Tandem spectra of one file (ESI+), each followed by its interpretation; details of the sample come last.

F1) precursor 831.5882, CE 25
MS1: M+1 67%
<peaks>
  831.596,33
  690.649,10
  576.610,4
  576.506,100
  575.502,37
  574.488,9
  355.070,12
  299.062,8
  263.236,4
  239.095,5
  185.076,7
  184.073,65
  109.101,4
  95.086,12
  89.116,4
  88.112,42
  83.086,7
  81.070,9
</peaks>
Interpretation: Small ions: 95.086 C7H11+, 88.112 C5H14N+, 83.086 C6H11+, 81.070 C6H9+. Formula: undetermined. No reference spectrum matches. RT 14.2 min.

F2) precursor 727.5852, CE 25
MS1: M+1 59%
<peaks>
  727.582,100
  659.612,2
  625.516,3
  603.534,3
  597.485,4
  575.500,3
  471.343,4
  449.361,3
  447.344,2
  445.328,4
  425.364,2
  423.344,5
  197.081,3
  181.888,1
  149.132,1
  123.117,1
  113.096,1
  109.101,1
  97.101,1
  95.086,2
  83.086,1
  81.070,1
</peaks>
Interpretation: Ion formula probably C44H80NaO6+. RT 14.0 min.
Assigned peaks: 81.070 = C6H9+ | 83.086 = C6H11+ | 95.086 = C7H11+ | 97.101 = C7H13+ | 109.101 = C8H13+ | 113.096 = C7H13O+ | 123.117 = C9H15+ | 149.132 = C11H17+ | 197.081 = C10H13O4+ | 423.344 = C24H48NaO4+ | 425.364 = C26H49O4+ | 445.328 = C26H46NaO4+ | 447.344 = C26H48NaO4+ | 449.361 = C26H50NaO4+ | 575.500 = C35H68NaO4+ (loss of C9H12O2) | 597.485 = C37H66NaO4+ (loss of C7H14O2) | 625.516 = C39H70NaO4+ (loss of C5H10O2) | 727.582 = C44H80NaO6+ (precursor)

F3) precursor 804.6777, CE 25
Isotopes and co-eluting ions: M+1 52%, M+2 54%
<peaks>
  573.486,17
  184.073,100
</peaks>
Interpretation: Likely the lipid PC O-38:0 (C46H94NO7P, [M+H]+). Confidence 0.81. RT 13.6 min.
Assigned peaks: 184.073 = C5H15NO4P+

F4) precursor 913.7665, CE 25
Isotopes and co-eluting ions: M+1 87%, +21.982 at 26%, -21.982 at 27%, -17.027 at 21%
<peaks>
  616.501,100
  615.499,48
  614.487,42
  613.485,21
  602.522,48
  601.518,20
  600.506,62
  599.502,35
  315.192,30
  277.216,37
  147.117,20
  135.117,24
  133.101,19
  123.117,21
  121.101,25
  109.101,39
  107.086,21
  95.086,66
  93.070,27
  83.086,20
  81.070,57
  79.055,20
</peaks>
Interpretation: Ion formula probably C57H102NO7+. Likely class: Glycerolipids. What was isolated is the M+1 isotope of that ion. Confidence 0.89. RT 14.4 min.

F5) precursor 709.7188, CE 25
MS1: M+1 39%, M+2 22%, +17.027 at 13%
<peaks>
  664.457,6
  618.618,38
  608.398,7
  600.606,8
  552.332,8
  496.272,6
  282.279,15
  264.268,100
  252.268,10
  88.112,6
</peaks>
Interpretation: Small ions: 88.112 C5H14N+. Formula candidates: C45H93N2O3+ (score 0.14, explains 39%). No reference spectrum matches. RT 13.8 min.

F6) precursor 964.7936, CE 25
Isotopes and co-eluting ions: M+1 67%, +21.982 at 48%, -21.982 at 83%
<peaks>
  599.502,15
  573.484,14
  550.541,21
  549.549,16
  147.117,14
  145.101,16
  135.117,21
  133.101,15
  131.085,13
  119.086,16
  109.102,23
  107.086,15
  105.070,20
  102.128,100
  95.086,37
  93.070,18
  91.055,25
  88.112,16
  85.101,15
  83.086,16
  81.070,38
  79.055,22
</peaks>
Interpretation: Small ions: 147.117 C11H15+, 145.101 C11H13+, 135.117 C10H15+, 133.101 C10H13+, 131.085 C10H11+, 119.086 C9H11+, 109.102 C8H13+, 107.086 C8H11+, 105.070 C8H9+, 102.128 C6H16N+, 95.086 C7H11+, 93.070 C7H9+, 91.055 C7H7+, 88.112 C5H14N+, 85.101 C6H13+, 83.086 C6H11+, 81.070 C6H9+, 79.055 C6H7+. Formula: undetermined. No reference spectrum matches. RT 13.5 min.

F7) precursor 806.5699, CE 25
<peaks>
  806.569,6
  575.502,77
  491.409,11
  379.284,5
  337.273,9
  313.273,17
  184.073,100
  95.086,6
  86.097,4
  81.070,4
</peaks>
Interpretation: Likely the lipid PC 38:6 (C46H81NO8P, [M]+). Confidence 0.76. The spectrum may be mixed. RT 13.8 min.
Assigned peaks: 81.070 = C6H9+ | 86.097 = C5H12N+ | 95.086 = C7H11+ | 184.073 = C5H15NO4P+ | 313.273 = C19H37O3+ | 337.273 = C21H37O3+ | 379.284 = C23H39O4+ | 491.409 = C31H55O4+ | 575.502 = C37H67O4+ | 806.569 = C46H81NO8P+ (precursor)

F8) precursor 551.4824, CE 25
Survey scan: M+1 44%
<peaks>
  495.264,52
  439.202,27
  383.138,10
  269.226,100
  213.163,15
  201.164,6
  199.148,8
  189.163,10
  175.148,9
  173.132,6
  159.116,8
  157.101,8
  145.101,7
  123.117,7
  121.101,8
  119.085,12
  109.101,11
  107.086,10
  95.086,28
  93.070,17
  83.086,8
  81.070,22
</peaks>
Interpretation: Ion formula probably C38H63O2+. RT 13.6 min.

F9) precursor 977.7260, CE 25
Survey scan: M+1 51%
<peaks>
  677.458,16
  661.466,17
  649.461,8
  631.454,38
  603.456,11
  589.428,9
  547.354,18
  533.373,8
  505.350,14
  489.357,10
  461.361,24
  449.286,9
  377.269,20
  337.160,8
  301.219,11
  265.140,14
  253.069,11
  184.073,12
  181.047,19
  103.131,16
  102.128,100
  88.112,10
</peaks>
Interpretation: Small ions: 102.128 C6H16N+, 88.112 C5H14N+. Formula: undetermined. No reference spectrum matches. RT 14.8 min.

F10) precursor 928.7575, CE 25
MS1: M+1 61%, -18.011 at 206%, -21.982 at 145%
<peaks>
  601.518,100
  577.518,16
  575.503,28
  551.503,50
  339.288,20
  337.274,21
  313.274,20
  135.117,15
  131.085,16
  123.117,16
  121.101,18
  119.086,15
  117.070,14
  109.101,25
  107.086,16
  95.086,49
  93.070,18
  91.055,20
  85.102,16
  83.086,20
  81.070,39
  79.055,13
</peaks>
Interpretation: C57H102NO8+; most likely C57H98O8 as [M+NH4]+. No structure assigned. Confidence 0.89. RT 14.3 min.
Assigned peaks: 79.055 = C6H7+ | 81.070 = C6H9+ | 83.086 = C6H11+ | 85.102 = C6H13+ | 91.055 = C7H7+ | 93.070 = C7H9+ | 95.086 = C7H11+ | 107.086 = C8H11+ | 109.101 = C8H13+ | 117.070 = C9H9+ | 119.086 = C9H11+ | 121.101 = C9H13+ | 123.117 = C9H15+ | 131.085 = C10H11+ | 135.117 = C10H15+ | 313.274 = C19H37O3+ | 337.274 = C21H37O3+ | 551.503 = C35H67O4+ | 575.503 = C37H67O4+ | 577.518 = C37H69O4+ | 601.518 = C39H69O4+

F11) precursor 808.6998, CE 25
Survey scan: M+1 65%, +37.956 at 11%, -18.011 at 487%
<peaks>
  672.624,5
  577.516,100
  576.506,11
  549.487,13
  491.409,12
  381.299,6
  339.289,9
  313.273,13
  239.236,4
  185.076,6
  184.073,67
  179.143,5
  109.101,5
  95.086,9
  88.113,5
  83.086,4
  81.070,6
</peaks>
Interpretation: Small ions: 95.086 C7H11+, 81.070 C6H9+. Formula: undetermined. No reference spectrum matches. RT 14.5 min.

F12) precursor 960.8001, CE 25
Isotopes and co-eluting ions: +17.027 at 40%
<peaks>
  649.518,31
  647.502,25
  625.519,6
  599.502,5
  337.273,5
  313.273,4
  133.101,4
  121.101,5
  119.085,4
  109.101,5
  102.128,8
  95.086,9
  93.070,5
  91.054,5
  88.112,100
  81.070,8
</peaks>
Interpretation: Ion formula probably C62H106NO6+. Confidence 0.79. RT 15.0 min.
Assigned peaks: 81.070 = C6H9+ | 91.054 = C7H7+ | 93.070 = C7H9+ | 95.086 = C7H11+ | 109.101 = C8H13+ | 119.085 = C9H11+ | 121.101 = C9H13+ | 133.101 = C10H13+ | 313.273 = C19H37O3+ | 599.502 = C39H67O4+ | 625.519 = C41H69O4+ | 647.502 = C43H67O4+ | 649.518 = C43H69O4+

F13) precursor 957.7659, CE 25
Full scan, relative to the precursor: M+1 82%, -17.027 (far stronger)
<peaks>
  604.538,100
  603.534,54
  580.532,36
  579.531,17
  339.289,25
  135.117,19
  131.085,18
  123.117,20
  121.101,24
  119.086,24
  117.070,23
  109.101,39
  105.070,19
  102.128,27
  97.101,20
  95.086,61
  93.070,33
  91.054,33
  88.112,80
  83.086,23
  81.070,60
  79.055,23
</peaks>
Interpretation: Ion formula probably C61H101N2O6+. This ion alone may not settle the call. Confidence 0.83. RT 15.0 min.
Assigned peaks: 79.055 = C6H7+ | 81.070 = C6H9+ | 83.086 = C6H11+ | 88.112 = C5H14N+ | 91.054 = C7H7+ | 93.070 = C7H9+ | 95.086 = C7H11+ | 97.101 = C7H13+ | 102.128 = C6H16N+ | 105.070 = C8H9+ | 109.101 = C8H13+ | 117.070 = C9H9+ | 119.086 = C9H11+ | 121.101 = C9H13+ | 123.117 = C9H15+ | 131.085 = C10H11+ | 135.117 = C10H15+ | 339.289 = C21H39O3+ | 580.532 = C36H70NO4+

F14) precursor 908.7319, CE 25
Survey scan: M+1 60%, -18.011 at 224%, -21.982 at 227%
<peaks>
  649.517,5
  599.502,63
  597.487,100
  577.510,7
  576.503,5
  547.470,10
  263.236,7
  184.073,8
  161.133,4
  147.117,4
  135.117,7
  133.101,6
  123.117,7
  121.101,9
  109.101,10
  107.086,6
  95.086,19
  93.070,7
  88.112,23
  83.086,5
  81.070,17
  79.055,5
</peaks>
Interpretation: Ion formula probably C57H98NO7+. Confidence 0.76. RT 14.3 min.
Assigned peaks: 79.055 = C6H7+ | 81.070 = C6H9+ | 83.086 = C6H11+ | 93.070 = C7H9+ | 95.086 = C7H11+ | 107.086 = C8H11+ | 109.101 = C8H13+ | 121.101 = C9H13+ | 123.117 = C9H15+ | 133.101 = C10H13+ | 135.117 = C10H15+ | 147.117 = C11H15+ | 161.133 = C12H17+ | 597.487 = C39H65O4+ | 599.502 = C39H67O4+

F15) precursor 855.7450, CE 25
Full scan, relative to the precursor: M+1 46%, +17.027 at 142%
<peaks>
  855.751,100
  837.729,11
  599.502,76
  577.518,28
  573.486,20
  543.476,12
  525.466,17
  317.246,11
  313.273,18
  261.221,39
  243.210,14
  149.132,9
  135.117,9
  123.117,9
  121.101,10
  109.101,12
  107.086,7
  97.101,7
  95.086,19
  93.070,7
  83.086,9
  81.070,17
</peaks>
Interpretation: Small ions: 149.132 C11H17+, 135.117 C10H15+, 123.117 C9H15+, 121.101 C9H13+, 109.101 C8H13+, 107.086 C8H11+, 97.101 C7H13+, 95.086 C7H11+, 93.070 C7H9+, 83.086 C6H11+, 81.070 C6H9+. Formula: undetermined. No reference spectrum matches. RT 14.7 min.

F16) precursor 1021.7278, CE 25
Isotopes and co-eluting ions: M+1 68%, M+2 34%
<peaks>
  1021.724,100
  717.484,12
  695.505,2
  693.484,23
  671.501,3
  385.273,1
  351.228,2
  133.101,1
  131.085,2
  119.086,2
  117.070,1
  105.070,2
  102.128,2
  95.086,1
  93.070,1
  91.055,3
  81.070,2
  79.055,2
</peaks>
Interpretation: Ion formula probably C67H98NaO6+. RT 14.9 min.
Assigned peaks: 79.055 = C6H7+ | 81.070 = C6H9+ | 91.055 = C7H7+ | 93.070 = C7H9+ | 95.086 = C7H11+ | 105.070 = C8H9+ | 117.070 = C9H9+ | 119.086 = C9H11+ | 131.085 = C10H11+ | 133.101 = C10H13+ | 671.501 = C43H68NaO4+ | 693.484 = C45H66NaO4+ | 717.484 = C47H66NaO4+ | 1021.724 = C67H98NaO6+ (precursor)

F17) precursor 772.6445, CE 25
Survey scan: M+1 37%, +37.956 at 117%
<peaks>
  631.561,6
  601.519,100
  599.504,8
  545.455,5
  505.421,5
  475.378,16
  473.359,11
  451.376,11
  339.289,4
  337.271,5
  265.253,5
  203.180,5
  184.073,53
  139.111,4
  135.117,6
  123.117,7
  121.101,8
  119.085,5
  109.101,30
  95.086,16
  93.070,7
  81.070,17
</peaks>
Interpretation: Small ions: 135.117 C10H15+, 123.117 C9H15+, 121.101 C9H13+, 109.101 C8H13+, 95.086 C7H11+, 93.070 C7H9+, 81.070 C6H9+. Formula: undetermined. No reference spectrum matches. RT 13.8 min.

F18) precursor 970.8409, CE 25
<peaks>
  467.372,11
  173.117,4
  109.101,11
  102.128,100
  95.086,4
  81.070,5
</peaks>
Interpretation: Small ions: 109.101 C8H13+, 102.128 C6H16N+, 81.070 C6H9+. Formula: undetermined. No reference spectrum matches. The spectrum may be mixed. RT 14.3 min.

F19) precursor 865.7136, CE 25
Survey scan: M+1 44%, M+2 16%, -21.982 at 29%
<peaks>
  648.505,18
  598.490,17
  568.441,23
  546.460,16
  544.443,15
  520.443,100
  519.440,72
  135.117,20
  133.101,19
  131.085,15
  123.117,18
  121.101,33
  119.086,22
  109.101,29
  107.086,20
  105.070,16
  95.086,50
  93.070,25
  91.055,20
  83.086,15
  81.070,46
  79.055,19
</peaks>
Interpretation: Composition C55H94NO6+; not identified further. Likely class: Glycerolipids. What was isolated is the M+1 isotope of that ion. Confidence 0.90. RT 14.8 min.

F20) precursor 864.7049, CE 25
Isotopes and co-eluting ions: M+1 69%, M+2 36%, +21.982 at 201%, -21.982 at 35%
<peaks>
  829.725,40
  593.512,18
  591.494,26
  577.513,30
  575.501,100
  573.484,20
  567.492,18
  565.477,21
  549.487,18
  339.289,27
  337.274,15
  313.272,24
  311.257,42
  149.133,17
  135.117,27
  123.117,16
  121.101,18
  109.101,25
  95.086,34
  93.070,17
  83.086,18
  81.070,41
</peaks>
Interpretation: Small ions: 149.133 C11H17+, 135.117 C10H15+, 123.117 C9H15+, 121.101 C9H13+, 109.101 C8H13+, 95.086 C7H11+, 93.070 C7H9+, 83.086 C6H11+, 81.070 C6H9+. Formula: undetermined. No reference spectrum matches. RT 13.9 min.

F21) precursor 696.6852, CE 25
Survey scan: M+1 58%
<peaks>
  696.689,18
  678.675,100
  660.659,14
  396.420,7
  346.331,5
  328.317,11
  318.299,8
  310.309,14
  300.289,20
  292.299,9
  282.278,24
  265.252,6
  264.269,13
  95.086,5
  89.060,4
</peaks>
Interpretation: A weak lead: Cer 44:0;O3, C44H89NO4, [M+H]+. Confidence 0.64. RT 14.8 min.
Assigned peaks: 95.086 = C7H11+ | 264.269 = C18H34N+ | 282.278 = C18H36NO+ | 300.289 = C18H38NO2+ | 396.420 = C26H54NO+ | 678.675 = C44H88NO3+ (loss of H2O) | 696.689 = C44H90NO4+ (precursor)

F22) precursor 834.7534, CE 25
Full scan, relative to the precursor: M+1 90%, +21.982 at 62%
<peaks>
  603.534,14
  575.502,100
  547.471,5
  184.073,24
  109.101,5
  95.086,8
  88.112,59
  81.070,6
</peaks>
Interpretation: Composition C52H100NO6+; not identified further. RT 15.1 min.

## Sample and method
Instrument: Thermo Q Exactive Plus Orbitrap
Run type: pooled QC
Method: positive mode, reversed phase C18
Run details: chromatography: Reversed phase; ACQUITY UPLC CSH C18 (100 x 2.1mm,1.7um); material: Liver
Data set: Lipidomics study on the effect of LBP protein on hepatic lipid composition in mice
